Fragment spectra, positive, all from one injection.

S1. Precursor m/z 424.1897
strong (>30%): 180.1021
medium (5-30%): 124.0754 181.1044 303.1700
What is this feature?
Candidate ion formulas, none certain: C20H30N3O5S+ (score 0.21, explains 96%). Observed at 4.5 min.

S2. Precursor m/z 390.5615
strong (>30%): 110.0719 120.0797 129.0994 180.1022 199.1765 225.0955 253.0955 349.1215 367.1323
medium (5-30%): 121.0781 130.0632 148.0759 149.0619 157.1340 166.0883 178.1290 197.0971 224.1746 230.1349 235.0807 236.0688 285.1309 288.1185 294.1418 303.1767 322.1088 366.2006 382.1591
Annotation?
By mass alone: 157.1340 C8H17N2O+. Observed at 4.5 min.

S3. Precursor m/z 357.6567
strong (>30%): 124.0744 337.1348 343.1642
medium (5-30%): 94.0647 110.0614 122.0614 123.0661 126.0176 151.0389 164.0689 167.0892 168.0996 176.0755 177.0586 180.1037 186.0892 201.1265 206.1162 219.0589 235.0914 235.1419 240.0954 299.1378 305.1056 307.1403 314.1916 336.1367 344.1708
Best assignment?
By mass alone: 94.0647 C6H8N+. Observed at 4.5 min.

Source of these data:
Organisms in the study include: Homo sapiens, Rattus norvegicus
Instrument: maXis
Preparation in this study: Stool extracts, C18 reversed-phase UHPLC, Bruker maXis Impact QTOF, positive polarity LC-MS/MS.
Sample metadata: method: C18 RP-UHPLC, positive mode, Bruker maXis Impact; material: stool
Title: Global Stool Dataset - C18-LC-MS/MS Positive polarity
